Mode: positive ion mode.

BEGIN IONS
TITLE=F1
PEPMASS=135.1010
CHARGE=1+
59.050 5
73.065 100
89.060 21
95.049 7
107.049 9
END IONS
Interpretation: [M+H]+ of C6H14O3, probably 2-(2-Ethoxyethoxy)ethanol, CCOCCOCCO. Confidence 0.80. RT 129 s.
Structure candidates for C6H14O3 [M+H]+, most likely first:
- 2-(2-Ethoxyethoxy)ethanol, CCOCCOCCO, p=0.80
- none of these, p=0.20
Peak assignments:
- 89.060: C4H9O2+ (C2H6O lost)
- 73.065: C4H9O+ (piece *CCOCC)
- 59.050: C3H7O+ (C3H8O2 lost)

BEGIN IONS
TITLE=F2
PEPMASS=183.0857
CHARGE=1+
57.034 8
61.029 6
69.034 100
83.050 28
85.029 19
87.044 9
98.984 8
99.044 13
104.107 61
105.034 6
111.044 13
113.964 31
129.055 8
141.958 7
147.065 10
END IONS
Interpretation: [M+H]+ of C6H14O6; probably Mannitol, OCC(O)C(O)C(O)C(O)CO or a near isomer. Confidence 0.87. RT 129 s.
Structure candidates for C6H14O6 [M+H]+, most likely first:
- Mannitol, OCC(O)C(O)C(O)C(O)CO, p=0.87
- none of these, p=0.13
Peak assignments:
- 147.065: C6H11O4+ (2 H2O lost)
- 129.055: C6H9O3+ (3 H2O lost)
- 111.044: C6H7O2+ (H8O4 lost)
- 99.044: C5H7O2+ (CH8O4 lost)
- 87.044: C4H7O2+ (C2H8O4 lost)
- 85.029: C4H5O2+ (C2H10O4 lost)
- 83.050: C5H7O+
- 69.034: C4H5O+
- 61.029: C2H5O2+
- 57.034: C3H5O+

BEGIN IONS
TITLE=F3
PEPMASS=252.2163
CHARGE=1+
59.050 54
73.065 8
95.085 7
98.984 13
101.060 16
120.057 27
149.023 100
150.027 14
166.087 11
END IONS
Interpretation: Not annotated. RT 129 s.

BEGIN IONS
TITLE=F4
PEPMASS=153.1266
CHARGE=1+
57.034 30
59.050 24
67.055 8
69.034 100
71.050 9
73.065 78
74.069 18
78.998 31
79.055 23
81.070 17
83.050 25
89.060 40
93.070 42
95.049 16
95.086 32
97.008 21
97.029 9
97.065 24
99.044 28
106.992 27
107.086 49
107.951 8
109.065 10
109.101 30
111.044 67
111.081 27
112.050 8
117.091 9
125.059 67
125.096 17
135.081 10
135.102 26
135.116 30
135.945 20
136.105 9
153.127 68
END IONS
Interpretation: C10H17O+; most likely C10H16O as [M+H]+. No structure assigned. Confidence 0.75. RT 130 s.
Structure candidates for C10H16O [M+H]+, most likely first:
- 1(7),8-p-Menthadien-2-ol, C=C1CCC(C(=C)C)CC1O, p=0.06
- Myrtenol, CC1(C)C2CC=C(CO)C1C2, p=0.06
- Verbenol, CC1=CC(O)C2CC1C2(C)C, p=0.06
- Pinocarveol, C=C1C(O)CC2CC1C2(C)C, p=0.06
- none of these, p=0.76
Peak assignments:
- 153.127: C10H17O+ precursor
- 135.116: C10H15+ (H2O lost)
- 125.096: C8H13O+ (C2H4 lost)
- 111.081: C7H11O+ (C3H6 lost)
- 109.101: C8H13+ (C2H4O lost)
- 109.065: C7H9O+ (C3H8 lost)
- 107.086: C8H11+ (C2H6O lost)
- 97.065: C6H9O+ (C4H8 lost)
- 95.086: C7H11+ (C3H6O lost)
- 95.049: C6H7O+ (C4H10 lost)
- 93.070: C7H9+ (C3H8O lost)
- 83.050: C5H7O+ (C5H10 lost)
- 81.070: C6H9+ (C4H8O lost)
- 79.055: C6H7+ (C4H10O lost)
- 73.065: C4H9O+ (C6H8 lost)
- 71.050: C4H7O+ (C6H10 lost)
- 69.034: C4H5O+ (C6H12 lost)
- 67.055: C5H7+ (C5H10O lost)
- 59.050: C3H7O+ (C7H10 lost)
- 57.034: C3H5O+ (C7H12 lost)

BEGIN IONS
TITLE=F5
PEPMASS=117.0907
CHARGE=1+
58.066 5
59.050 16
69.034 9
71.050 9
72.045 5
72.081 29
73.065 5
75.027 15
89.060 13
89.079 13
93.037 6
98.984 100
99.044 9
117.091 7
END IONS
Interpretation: Tentative composition C6H13O2+. Much of the strong signal is not assigned to this ion. RT 131 s.

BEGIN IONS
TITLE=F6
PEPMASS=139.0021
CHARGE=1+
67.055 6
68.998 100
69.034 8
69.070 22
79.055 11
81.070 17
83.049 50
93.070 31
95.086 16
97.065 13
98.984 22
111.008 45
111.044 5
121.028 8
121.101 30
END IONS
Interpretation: The ion is C6H3O4+. A better scan would help confirm this. Much of the strong signal is not assigned to this ion. RT 132 s.

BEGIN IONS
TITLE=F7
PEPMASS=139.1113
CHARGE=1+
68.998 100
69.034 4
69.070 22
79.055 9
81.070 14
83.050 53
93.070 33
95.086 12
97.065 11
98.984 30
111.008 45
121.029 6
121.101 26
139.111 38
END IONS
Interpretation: C9H15O+; most likely C9H14O as [M+H]+. No structure assigned. RT 132 s.

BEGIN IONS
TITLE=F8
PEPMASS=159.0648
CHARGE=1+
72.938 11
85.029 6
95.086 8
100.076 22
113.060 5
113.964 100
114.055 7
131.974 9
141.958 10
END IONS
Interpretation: Tentative composition C7H11O4+. Possibly formed in the source. Much of the strong signal is not assigned to this ion. RT 133 s.

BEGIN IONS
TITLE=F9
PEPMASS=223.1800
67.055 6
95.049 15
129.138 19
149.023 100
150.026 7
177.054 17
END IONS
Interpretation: The ion is C13H23N2O+. A better scan would help confirm this. Much of the strong signal is not assigned to this ion. RT 134 s.

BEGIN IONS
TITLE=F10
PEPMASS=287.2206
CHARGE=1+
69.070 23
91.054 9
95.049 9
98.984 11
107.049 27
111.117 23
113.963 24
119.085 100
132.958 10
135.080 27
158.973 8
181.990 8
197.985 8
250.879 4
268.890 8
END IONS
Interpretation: [M+H]+ of C16H30O4; a weak lead is 2,2,4-Trimethyl-1,3-pentadienol diisobutyrate, CC(C)C(=O)OCC(C)(C)C(OC(=O)C(C)C)C(C)C or something close to it. Confidence 0.52. RT 136 s.
Structure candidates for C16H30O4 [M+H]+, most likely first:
- 2,2,4-Trimethyl-1,3-pentadienol diisobutyrate, CC(C)C(=O)OCC(C)(C)C(OC(=O)C(C)C)C(C)C, p=0.37
- 2,4,4-trimethylpentane-1,3-diyl bis(2-methylpropanoate), CC(C)C(=O)OCC(C)C(OC(=O)C(C)C)C(C)(C)C, p=0.06
- none of these, p=0.57
Peak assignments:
- 135.080: C9H11O+
- 119.085: C9H11+
- 111.117: C8H15+
- 107.049: C7H7O+
- 95.049: C6H7O+
- 91.054: C7H7+
- 69.070: C5H9+

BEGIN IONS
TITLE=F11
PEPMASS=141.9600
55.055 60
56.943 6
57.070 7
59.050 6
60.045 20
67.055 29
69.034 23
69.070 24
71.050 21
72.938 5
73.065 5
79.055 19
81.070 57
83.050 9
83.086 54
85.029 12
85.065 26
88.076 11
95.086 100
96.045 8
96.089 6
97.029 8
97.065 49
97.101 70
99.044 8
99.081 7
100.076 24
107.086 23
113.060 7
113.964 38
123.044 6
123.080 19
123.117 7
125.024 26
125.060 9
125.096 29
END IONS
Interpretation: No confident match or formula. RT 136 s.

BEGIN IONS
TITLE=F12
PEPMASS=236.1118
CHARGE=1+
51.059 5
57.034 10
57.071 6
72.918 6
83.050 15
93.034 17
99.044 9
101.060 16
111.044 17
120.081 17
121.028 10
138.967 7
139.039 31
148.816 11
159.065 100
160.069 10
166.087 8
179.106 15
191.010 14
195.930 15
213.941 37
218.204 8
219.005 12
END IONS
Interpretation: Tentatively triacetin, CC(=O)OCC(COC(C)=O)OC(C)=O (C9H14O6, [M+NH4]+). Confidence 0.56. RT 136 s.
Structure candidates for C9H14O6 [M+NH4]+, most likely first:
- triacetin, CC(=O)OCC(COC(C)=O)OC(C)=O, p=0.56
- 1,1-diacetyloxypropan-2-yl acetate, CC(=O)OC(C)C(OC(C)=O)OC(C)=O, p=0.06
- none of these, p=0.38
Peak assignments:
- 159.065: C7H11O4+ (C2H7NO2 lost)
- 139.039: C7H7O3+ (C2H11NO3 lost)
- 121.028: C7H5O2+
- 111.044: C6H7O2+
- 101.060: C5H9O2+
- 99.044: C5H7O2+
- 93.034: C6H5O+
- 83.050: C5H7O+
- 57.071: C4H9+
- 57.034: C3H5O+

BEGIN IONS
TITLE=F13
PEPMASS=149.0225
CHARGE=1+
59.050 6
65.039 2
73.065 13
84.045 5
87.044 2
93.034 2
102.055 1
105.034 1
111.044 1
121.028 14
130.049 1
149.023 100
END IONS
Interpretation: The ion is C8H5O3+. RT 137 s.

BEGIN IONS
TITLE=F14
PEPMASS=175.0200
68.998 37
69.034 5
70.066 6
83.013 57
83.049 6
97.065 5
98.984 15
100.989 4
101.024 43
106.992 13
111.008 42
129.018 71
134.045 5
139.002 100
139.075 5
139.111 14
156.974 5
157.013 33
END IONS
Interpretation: Unassigned. RT 138 s.

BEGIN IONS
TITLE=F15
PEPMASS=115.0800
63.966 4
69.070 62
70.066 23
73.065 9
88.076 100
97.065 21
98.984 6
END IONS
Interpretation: No annotation. RT 138 s.

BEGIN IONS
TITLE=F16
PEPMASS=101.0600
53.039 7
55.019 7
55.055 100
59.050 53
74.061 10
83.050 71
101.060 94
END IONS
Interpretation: Neutral losses: H2O to 83.050, C2H2O to 59.050, CH2O2 to 55.055. Fragments with one fitting formula: 83.050 C5H7O+. RT 139 s.

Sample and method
Listed for the study as a whole: Bacteria, Fungi
MS platform: Q Exactive Plus
Setting: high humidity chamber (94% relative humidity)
Material: building material coupon swab
Dataset: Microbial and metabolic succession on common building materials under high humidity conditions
Keywords: metabolomics, built environment
MassIVE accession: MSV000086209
